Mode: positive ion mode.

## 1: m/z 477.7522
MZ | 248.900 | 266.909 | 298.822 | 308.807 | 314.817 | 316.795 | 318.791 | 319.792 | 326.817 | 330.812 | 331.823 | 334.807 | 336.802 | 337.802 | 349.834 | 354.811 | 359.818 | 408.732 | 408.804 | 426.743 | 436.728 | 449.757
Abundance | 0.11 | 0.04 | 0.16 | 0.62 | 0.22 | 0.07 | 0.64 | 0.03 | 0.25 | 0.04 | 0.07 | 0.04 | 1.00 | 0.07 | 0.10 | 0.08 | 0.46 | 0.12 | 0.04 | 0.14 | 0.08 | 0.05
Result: Reads as inorganic or metal-containing ion. Retention 12.4 min.

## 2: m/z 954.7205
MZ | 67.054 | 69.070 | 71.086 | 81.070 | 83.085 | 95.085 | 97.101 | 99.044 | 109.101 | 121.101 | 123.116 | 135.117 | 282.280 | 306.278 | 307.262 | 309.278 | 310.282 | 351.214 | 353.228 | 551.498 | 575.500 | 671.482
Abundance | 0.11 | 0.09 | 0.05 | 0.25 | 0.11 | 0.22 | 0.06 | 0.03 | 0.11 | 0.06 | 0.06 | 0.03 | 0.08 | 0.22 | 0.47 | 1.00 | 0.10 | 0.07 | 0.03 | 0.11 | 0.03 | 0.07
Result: Small ions: 123.116 C9H15+, 121.101 C9H13+, 109.101 C8H13+, 97.101 C7H13+, 95.085 C7H11+, 83.085 C6H11+, 81.070 C6H9+, 71.086 C5H11+, 69.070 C5H9+, 67.054 C5H7+. Retention 11.4 min.

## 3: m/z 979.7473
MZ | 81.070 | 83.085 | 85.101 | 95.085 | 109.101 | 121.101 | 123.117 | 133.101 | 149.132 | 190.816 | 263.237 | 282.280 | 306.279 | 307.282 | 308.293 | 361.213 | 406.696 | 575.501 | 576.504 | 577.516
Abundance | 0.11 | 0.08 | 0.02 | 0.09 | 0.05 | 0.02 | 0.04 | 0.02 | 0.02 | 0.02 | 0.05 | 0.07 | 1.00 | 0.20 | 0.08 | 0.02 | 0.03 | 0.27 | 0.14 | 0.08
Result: Small ions: 95.085 C7H11+, 83.085 C6H11+, 81.070 C6H9+. Retention 11.3 min.

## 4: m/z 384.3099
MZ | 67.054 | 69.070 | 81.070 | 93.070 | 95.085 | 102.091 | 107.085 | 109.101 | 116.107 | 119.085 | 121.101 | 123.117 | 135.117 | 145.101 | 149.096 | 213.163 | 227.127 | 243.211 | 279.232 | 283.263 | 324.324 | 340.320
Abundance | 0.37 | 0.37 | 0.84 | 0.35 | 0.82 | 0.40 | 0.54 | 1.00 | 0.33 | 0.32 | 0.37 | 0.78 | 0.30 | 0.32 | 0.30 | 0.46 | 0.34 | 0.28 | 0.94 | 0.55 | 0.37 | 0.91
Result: Tentative composition C22H42NO4+. Retention 7.4 min.
Peak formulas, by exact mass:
67.054 = C5H7+
69.070 = C5H9+
81.070 = C6H9+
93.070 = C7H9+
95.085 = C7H11+
102.091 = C5H12NO+
107.085 = C8H11+
109.101 = C8H13+
116.107 = C6H14NO+
119.085 = C9H11+
121.101 = C9H13+
123.117 = C9H15+
135.117 = C10H15+
145.101 = C11H13+
149.096 = C10H13O+
227.127 = C12H19O4+
279.232 = C18H31O2+
283.263 = C18H35O2+
340.320 = C21H42NO2+ (CO2 lost)

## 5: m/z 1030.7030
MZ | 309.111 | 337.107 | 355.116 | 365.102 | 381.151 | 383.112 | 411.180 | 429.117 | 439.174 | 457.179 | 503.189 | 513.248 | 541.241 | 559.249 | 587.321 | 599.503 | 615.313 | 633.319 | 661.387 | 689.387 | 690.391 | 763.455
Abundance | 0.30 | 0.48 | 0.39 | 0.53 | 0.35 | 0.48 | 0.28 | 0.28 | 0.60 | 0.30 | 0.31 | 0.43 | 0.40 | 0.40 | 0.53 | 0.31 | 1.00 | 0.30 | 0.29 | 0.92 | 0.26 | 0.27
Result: Unknown. Retention 10.4 min.

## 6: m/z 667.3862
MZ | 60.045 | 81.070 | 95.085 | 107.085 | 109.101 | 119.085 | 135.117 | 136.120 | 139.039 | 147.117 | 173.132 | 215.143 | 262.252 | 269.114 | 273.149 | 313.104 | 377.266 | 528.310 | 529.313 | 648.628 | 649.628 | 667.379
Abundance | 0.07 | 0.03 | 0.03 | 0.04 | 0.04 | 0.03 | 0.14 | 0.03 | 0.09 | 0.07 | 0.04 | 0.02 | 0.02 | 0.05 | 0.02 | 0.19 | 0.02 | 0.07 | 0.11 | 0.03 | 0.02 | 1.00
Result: Small ions: 173.132 C13H17+, 147.117 C11H15+, 139.039 C7H7O3+, 135.117 C10H15+, 119.085 C9H11+, 109.101 C8H13+, 107.085 C8H11+, 95.085 C7H11+, 81.070 C6H9+, 60.045 C2H6NO+. Retention 8.1 min.

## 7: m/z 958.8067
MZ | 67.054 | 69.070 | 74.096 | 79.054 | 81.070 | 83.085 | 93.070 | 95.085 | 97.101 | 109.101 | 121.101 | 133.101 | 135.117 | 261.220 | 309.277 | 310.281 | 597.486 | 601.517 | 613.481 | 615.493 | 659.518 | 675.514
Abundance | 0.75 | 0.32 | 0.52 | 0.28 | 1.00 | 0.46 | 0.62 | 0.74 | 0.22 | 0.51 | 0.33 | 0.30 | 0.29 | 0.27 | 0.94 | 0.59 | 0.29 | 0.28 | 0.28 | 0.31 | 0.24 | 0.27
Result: Small ions: 135.117 C10H15+, 133.101 C10H13+, 121.101 C9H13+, 109.101 C8H13+, 97.101 C7H13+, 95.085 C7H11+, 93.070 C7H9+, 83.085 C6H11+, 81.070 C6H9+, 79.054 C6H7+, 74.096 C4H12N+, 69.070 C5H9+, 67.054 C5H7+. Retention 12.0 min.

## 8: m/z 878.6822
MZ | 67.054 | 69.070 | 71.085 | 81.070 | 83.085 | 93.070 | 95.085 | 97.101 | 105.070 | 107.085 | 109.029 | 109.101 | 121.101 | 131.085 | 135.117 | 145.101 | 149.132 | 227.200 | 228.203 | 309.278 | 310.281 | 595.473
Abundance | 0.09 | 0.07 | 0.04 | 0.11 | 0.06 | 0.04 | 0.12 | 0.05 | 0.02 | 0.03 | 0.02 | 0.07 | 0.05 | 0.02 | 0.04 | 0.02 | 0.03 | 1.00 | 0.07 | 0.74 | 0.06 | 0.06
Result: Small ions: 121.101 C9H13+, 109.101 C8H13+, 95.085 C7H11+, 83.085 C6H11+, 81.070 C6H9+, 69.070 C5H9+, 67.054 C5H7+. Retention 10.8 min.

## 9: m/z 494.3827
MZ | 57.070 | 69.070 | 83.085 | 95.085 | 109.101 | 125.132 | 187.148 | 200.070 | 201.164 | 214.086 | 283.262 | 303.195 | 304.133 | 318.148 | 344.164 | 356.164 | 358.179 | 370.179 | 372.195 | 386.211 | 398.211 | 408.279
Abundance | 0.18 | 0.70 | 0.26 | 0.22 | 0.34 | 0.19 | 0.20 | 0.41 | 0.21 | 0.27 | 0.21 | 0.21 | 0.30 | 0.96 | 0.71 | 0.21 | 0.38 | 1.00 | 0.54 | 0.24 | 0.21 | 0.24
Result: The ion is C29H52NO5+. Retention 8.6 min.

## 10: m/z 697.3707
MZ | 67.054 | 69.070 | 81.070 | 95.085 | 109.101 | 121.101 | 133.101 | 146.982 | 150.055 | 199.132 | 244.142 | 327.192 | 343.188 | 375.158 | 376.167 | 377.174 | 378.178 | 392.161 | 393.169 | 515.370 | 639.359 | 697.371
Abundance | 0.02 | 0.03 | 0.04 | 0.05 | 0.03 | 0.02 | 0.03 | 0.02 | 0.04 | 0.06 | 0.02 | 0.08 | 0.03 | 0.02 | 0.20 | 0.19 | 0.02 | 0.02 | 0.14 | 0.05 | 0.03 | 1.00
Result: Small ions: 133.101 C10H13+, 121.101 C9H13+, 109.101 C8H13+, 95.085 C7H11+, 81.070 C6H9+, 69.070 C5H9+, 67.054 C5H7+. Retention 7.7 min.

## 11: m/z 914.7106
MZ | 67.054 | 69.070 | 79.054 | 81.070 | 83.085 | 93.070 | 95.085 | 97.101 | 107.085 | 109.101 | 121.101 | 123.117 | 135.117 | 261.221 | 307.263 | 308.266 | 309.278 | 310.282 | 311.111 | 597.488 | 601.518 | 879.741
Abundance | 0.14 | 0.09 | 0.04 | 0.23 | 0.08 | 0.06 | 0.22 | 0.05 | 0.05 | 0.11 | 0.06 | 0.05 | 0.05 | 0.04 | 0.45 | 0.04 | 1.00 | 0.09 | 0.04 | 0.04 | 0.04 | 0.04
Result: Small ions: 135.117 C10H15+, 121.101 C9H13+, 109.101 C8H13+, 95.085 C7H11+, 93.070 C7H9+, 83.085 C6H11+, 81.070 C6H9+, 69.070 C5H9+, 67.054 C5H7+. Retention 11.6 min.

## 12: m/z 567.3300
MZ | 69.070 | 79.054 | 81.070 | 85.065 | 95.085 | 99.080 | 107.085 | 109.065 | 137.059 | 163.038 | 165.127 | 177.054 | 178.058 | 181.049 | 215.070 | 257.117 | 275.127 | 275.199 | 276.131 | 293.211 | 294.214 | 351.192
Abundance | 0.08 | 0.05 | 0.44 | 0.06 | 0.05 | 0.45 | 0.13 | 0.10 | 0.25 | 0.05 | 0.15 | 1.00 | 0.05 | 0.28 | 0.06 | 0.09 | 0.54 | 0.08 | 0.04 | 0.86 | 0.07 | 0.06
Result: Candidate ion formulas, none certain: C34H47O7+, score 0.79. Under C34H47O7+: peaks explained: 293.211 C18H29O3+, 275.127 C16H19O4+, 257.117 C16H17O3+, 215.070 C13H11O3+, 181.049 C9H9O4+, 177.054 C10H9O3+, 165.127 C11H17O+, 163.038 C9H7O3+, 137.059 C8H9O2+, 109.065 C7H9O+, 107.085 C8H11+, 99.080 C6H11O+, 95.085 C7H11+, 85.065 C5H9O+, 81.070 C6H9+, 79.054 C6H7+, 69.070 C5H9+. Retention 7.6 min.

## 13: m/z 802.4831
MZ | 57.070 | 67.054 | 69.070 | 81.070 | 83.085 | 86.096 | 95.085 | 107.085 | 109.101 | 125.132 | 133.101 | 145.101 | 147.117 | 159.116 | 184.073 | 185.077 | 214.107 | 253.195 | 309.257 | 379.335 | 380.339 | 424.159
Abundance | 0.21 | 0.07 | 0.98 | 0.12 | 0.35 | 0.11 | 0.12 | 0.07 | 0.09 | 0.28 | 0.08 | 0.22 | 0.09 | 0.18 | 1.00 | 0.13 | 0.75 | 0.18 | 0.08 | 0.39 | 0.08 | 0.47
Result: Small ions: 159.116 C12H15+, 147.117 C11H15+, 145.101 C11H13+, 133.101 C10H13+, 125.132 C9H17+, 109.101 C8H13+, 107.085 C8H11+, 95.085 C7H11+, 86.096 C5H12N+, 83.085 C6H11+, 81.070 C6H9+, 69.070 C5H9+, 67.054 C5H7+, 57.070 C4H9+. Retention 8.9 min.

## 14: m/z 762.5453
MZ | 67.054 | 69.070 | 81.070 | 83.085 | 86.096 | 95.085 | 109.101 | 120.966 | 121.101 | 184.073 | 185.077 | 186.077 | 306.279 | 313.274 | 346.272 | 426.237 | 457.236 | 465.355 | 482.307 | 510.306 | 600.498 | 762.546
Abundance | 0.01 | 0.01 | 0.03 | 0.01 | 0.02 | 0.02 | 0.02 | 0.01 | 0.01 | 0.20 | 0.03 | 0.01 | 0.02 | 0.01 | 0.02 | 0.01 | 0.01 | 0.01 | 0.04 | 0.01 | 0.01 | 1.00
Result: Small ions: 109.101 C8H13+, 95.085 C7H11+, 86.096 C5H12N+, 83.085 C6H11+, 81.070 C6H9+, 69.070 C5H9+, 67.054 C5H7+. Retention 9.8 min.

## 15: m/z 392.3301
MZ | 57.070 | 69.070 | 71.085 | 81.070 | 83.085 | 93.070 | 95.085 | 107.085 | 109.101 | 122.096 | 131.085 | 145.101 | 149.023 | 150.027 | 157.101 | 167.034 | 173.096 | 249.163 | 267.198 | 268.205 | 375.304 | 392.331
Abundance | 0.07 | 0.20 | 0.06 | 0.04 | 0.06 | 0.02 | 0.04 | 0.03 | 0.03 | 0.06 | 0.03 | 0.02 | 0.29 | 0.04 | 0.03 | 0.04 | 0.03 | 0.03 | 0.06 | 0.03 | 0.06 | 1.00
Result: Mass differences fit NH3 to 375.304. Small ions: 157.101 C12H13+, 145.101 C11H13+, 131.085 C10H11+, 122.096 C8H12N+, 109.101 C8H13+, 107.085 C8H11+, 95.085 C7H11+, 93.070 C7H9+, 83.085 C6H11+, 81.070 C6H9+, 71.085 C5H11+, 69.070 C5H9+, 57.070 C4H9+. Retention 7.5 min.

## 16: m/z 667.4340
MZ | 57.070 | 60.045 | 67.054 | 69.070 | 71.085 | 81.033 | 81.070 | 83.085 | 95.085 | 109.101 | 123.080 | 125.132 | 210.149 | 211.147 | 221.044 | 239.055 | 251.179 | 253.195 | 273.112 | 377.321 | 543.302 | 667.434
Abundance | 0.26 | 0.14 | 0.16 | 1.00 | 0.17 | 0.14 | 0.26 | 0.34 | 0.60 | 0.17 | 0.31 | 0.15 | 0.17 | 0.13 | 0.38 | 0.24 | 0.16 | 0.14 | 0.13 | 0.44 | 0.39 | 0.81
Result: Small ions: 125.132 C9H17+, 123.080 C8H11O+, 109.101 C8H13+, 95.085 C7H11+, 83.085 C6H11+, 81.070 C6H9+, 81.033 C5H5O+, 71.085 C5H11+, 69.070 C5H9+, 67.054 C5H7+, 60.045 C2H6NO+, 57.070 C4H9+. Retention 10.9 min.

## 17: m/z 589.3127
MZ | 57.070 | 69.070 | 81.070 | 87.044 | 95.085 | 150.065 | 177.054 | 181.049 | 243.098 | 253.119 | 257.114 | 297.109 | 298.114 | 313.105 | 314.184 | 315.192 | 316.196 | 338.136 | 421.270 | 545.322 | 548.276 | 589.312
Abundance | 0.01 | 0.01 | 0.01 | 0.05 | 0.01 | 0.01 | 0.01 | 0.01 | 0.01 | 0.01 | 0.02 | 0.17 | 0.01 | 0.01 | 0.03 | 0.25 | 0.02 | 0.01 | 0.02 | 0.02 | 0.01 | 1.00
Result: Small ions: 87.044 C4H7O2+. Candidate ion formulas, none certain: C34H46NaO7+, score 0.34. Retention 7.8 min.

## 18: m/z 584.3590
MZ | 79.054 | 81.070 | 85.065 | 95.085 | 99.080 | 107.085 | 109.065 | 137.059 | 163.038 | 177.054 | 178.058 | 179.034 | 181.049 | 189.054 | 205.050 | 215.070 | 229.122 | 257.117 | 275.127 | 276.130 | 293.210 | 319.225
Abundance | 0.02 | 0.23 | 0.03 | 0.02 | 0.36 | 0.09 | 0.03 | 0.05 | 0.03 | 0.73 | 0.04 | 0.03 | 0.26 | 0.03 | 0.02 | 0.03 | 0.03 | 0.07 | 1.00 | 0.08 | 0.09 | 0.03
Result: Small ions: 107.085 C8H11+, 99.080 C6H11O+, 81.070 C6H9+. Retention 7.8 min.

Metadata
Source: Alternaria
Instrument: Q Exactive
Study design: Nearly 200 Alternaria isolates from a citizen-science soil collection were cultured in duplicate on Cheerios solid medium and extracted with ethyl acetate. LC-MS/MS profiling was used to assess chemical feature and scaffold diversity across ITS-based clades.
Time: 3 weeks
Material: fungal culture extract
Extract: ethyl acetate
Method: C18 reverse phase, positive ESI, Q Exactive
Title: Chemical and Genetic Fungal Diversity
Accession: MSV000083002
